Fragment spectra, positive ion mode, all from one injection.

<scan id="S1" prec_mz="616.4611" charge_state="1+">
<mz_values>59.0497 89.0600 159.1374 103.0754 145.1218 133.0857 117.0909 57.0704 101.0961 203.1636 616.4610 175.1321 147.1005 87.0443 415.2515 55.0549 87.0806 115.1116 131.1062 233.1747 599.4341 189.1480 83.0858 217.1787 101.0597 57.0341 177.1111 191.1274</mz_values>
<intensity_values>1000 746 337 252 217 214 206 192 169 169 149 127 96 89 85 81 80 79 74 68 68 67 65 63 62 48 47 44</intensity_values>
<ion>"C3H7O+" "C4H9O2+" "C9H19O2+" "C5H11O2+" "C8H17O2+" "C6H13O3+" "C6H13O2+" "C4H9+" "C6H13O+" "C11H23O3+" "C30H66NO11+ precursor" "C9H19O3+" "" "C4H7O2+" "" "C4H7+" "C5H11O+" "C7H15O+" "C7H15O2+" "C12H25O4+" "C30H63O11+ (NH3 lost)" "C10H21O3+" "C6H11+" "" "C5H9O2+" "C3H5O+" "" "C9H19O4+"</ion>
</scan>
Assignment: Tentatively CCCCCCCCCCOCCOCCOCCOCCOCCOCCOCCOCCOCCOCCO or a related isomer (C30H62O11, [M+NH4]+). Class: Organooxygen compounds. RT 0.8 min.

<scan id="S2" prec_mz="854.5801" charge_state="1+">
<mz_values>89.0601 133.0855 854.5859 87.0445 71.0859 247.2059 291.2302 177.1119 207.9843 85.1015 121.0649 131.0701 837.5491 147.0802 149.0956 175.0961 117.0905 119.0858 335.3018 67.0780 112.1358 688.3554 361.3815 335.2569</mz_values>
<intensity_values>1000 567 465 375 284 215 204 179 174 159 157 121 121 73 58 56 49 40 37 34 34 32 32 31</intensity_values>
<ion>"C4H9O2+" "C6H13O3+" "C43H84NO15+ precursor" "C4H7O2+" "C5H11+" "C17H27O+" "" "C8H17O4+" "C5H4O9+•" "C6H13+" "C8H9O+" "C6H11O3+" "" "C10H11O+" "C10H13O+" "C8H15O4+" "C6H13O2+" "C9H11+" "" "" "" "" "" ""</ion>
</scan>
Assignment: Tentatively CCCCCCCCCc1ccc(OCCOCCOCCOCCOCCOCCOCCOCCOCCOCCOCCOCCOCCOCCO)cc1 or a related isomer (C43H80O15, [M+NH4]+). RT 1.1 min.
Ranked candidates for C43H80O15 [M+NH4]+: CCCCCCCCCc1ccc(OCCOCCOCCOCCOCCOCCOCCOCCOCCOCCOCCOCCOCCOCCO)cc1, p=0.33 | CCC(C)CCC(CC)c1ccc(OCCOCCOCCOCCOCCOCCOCCOCCOCCOCCOCCOCCOCCOCCO)cc1, p=0.06 | CCCCCCC(C)(C)c1ccc(OCCOCCOCCOCCOCCOCCOCCOCCOCCOCCOCCOCCOCCOCCO)cc1, p=0.04 | something else, p=0.57

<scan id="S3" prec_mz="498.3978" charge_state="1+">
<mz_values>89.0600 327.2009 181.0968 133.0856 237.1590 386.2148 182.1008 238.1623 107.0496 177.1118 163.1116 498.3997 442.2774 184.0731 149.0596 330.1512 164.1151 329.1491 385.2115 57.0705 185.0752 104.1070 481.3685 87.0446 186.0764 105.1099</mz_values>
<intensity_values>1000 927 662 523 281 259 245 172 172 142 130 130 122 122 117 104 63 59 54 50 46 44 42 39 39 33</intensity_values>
<ion>"C4H9O2+" "C14H31O8+ (C11H25N lost)" "" "C6H13O3+" "" "" "" "" "C7H7O+" "C8H17O4+" "C11H15O+" "C25H56NO8+ precursor" "" "C9H12O4+•" "C9H9O2+" "" "" "" "" "C4H9+" "" "" "" "" "" ""</ion>
</scan>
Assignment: Best ion formula, uncertain: C25H56NO8+. RT 1.2 min.

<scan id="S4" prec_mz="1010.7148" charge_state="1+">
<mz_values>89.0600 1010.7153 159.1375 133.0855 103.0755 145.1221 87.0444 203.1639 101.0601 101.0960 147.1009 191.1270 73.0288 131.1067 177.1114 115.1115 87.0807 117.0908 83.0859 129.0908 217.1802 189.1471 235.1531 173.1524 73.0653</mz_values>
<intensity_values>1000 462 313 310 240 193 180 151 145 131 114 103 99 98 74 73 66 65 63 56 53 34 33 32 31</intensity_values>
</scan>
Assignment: Low-mass fragments fit 103.0755 C5H11O2+, 101.0601 C5H9O2+, 89.0600 C4H9O2+, 87.0807 C5H11O+, 87.0444 C4H7O2+, 83.0859 C6H11+, 73.0288 C3H5O2+. No formula scored well. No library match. RT 0.8 min.

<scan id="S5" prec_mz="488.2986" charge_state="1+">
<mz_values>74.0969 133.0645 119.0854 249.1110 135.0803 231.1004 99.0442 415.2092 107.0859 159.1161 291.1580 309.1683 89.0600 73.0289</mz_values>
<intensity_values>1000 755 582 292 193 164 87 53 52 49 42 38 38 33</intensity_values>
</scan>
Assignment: Low-mass fragments fit 119.0854 C9H11+, 107.0859 C8H11+, 99.0442 C5H7O2+, 74.0969 C4H12N+. No formula scored well. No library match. RT 1.0 min.

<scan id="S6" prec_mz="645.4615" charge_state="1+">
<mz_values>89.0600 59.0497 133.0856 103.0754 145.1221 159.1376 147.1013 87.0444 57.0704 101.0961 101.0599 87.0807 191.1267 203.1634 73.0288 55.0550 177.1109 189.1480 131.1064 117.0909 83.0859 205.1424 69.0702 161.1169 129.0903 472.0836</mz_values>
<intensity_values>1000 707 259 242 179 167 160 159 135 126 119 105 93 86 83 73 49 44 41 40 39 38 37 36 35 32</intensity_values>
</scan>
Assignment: Low-mass fragments fit 103.0754 C5H11O2+, 101.0599 C5H9O2+, 89.0600 C4H9O2+, 87.0807 C5H11O+, 87.0444 C4H7O2+, 73.0288 C3H5O2+, 59.0497 C3H7O+, 57.0704 C4H9+, 55.0550 C4H7+. No formula scored well. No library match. RT 0.8 min.

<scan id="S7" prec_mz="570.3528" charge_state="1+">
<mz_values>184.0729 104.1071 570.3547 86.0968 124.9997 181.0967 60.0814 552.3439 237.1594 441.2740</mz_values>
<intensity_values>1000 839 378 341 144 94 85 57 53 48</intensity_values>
<ion>"C5H15NO4P+" "C5H14NO+" "C30H53NO7P+ precursor" "C5H12N+" "C2H6O4P+" "" "C3H10N+" "C30H51NO6P+ (H2O lost)" "" ""</ion>
</scan>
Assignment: Ion formula C30H53NO7P+; adduct and structure open. Class: Glycerophospholipids. RT 1.3 min.

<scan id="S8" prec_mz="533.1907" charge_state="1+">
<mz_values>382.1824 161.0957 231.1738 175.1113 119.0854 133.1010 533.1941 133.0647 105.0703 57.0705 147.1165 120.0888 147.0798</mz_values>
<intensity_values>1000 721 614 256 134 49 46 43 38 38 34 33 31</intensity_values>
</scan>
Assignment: Low-mass fragments fit 119.0854 C9H11+. Formula candidates: C29H29N2O8+ 0.19. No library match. RT 1.5 min.

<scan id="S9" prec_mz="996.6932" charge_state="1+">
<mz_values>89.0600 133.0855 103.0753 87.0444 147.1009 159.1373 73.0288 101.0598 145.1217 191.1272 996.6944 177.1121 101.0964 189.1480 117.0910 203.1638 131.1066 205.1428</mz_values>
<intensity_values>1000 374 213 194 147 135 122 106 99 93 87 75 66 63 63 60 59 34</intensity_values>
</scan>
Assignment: Low-mass fragments fit 101.0964 C6H13O+, 101.0598 C5H9O2+, 89.0600 C4H9O2+, 87.0444 C4H7O2+, 73.0288 C3H5O2+. No formula scored well. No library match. RT 0.8 min.

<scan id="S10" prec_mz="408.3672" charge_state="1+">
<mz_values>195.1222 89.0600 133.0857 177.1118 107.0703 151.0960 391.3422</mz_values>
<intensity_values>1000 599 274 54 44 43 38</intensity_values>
<ion>"C8H19O5+" "" "" "" "C4H11O3+" "C6H15O4+" ""</ion>
</scan>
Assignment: Tentatively 2-[2-[2-(2-tetradecoxyethoxy)ethoxy]ethoxy]ethanol, CCCCCCCCCCCCCCOCCOCCOCCOCCO or a related isomer (C22H46O5, [M+NH4]+). RT 2.1 min.
Ranked candidates for C22H46O5 [M+NH4]+: 2-[2-[2-(2-tetradecoxyethoxy)ethoxy]ethoxy]ethanol, CCCCCCCCCCCCCCOCCOCCOCCOCCO, p=0.63 | something else, p=0.37

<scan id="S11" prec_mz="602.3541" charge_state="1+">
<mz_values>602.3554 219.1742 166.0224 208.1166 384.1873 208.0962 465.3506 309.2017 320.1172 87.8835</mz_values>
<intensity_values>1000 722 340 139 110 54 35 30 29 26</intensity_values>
<ion>"C34H49N3NaO5+ precursor" "C15H23O+ (piece *Cc1cc(C(C)(C)C)c(O)c(C(C)(C)C)c1)" "C4H5N3NaO3+" "" "" "C11H14NO3+" "" "" "" ""</ion>
</scan>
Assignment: [M+Na]+ of C34H49N3O5, probably Cn1c(=O)n(Cc2cc(C(C)(C)C)c(O)c(C(C)(C)C)c2)c(=O)n(Cc2cc(C(C)(C)C)c(O)c(C(C)(C)C)c2)c1=O. RT 1.9 min.
Ranked candidates for C34H49N3O5 [M+Na]+: Cn1c(=O)n(Cc2cc(C(C)(C)C)c(O)c(C(C)(C)C)c2)c(=O)n(Cc2cc(C(C)(C)C)c(O)c(C(C)(C)C)c2)c1=O, p=0.74 | something else, p=0.26

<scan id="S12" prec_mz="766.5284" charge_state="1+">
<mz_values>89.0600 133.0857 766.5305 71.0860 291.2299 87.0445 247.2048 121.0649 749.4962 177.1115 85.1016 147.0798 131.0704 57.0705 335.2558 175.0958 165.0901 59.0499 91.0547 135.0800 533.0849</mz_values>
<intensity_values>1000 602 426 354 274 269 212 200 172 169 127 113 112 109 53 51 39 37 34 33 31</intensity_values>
<ion>"C4H9O2+" "C6H13O3+" "C39H76NO13+ precursor" "C5H11+" "" "C4H7O2+" "C17H27O+" "C8H9O+" "" "C8H17O4+" "C6H13+" "C10H11O+" "C6H11O3+" "C4H9+" "" "C8H15O4+" "" "" "" "" ""</ion>
</scan>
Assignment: Tentatively CCCCCCCCCc1ccc(OCCOCCOCCOCCOCCOCCOCCOCCOCCOCCOCCOCCO)cc1 or a related isomer (C39H72O13, [M+NH4]+). Class: Phenol ethers. RT 1.1 min.
Ranked candidates for C39H72O13 [M+NH4]+: CCCCCCCCCc1ccc(OCCOCCOCCOCCOCCOCCOCCOCCOCCOCCOCCOCCO)cc1, p=0.34 | CCCCCCC(C)(C)c1ccc(OCCOCCOCCOCCOCCOCCOCCOCCOCCOCCOCCOCCO)cc1, p=0.10 | CCC(C)CCC(CC)c1ccc(OCCOCCOCCOCCOCCOCCOCCOCCOCCOCCOCCOCCO)cc1, p=0.06 | CCCCC(CCCC)c1ccc(OCCOCCOCCOCCOCCOCCOCCOCCOCCOCCOCCOCCO)cc1, p=0.03 | something else, p=0.47

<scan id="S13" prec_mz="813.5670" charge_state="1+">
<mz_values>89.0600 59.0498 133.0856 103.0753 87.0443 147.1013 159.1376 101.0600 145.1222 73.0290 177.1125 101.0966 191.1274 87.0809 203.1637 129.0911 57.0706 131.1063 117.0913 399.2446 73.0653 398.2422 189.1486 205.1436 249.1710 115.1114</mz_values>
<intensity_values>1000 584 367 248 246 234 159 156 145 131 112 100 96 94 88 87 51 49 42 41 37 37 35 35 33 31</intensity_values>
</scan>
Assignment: Low-mass fragments fit 101.0966 C6H13O+, 101.0600 C5H9O2+, 89.0600 C4H9O2+, 87.0809 C5H11O+, 87.0443 C4H7O2+, 73.0290 C3H5O2+, 59.0498 C3H7O+, 57.0706 C4H9+. No formula scored well. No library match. RT 0.8 min.

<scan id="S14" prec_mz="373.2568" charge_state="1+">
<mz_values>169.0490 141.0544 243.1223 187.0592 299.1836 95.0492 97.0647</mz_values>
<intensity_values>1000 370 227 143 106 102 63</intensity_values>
<ion>"C8H9O4+" "C7H9O3+" "C12H19O5+ (C8H18O lost)" "" "" "C6H7O+" "C6H9O+"</ion>
</scan>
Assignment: Likely formula C20H36O6 ([M+H]+, ion C20H37O6+). RT 1.4 min.

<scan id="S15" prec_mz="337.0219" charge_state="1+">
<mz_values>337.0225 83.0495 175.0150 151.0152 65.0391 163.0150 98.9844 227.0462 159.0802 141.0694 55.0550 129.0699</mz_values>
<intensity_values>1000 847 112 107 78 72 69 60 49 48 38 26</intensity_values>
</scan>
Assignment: Low-mass fragments fit 83.0495 C5H7O+, 65.0391 C5H5+. Formula candidates: C11H15O8P2+ 0.27. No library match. RT 1.5 min.

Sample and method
Organism: Homo sapiens
Mass spectrometer: Q-Exactive HF
Treatment: after mindfulness training
Time: after training
Project: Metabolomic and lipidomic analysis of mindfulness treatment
Tags: Metabolomics, lipidomics, LC-MS, mindfulness meditation
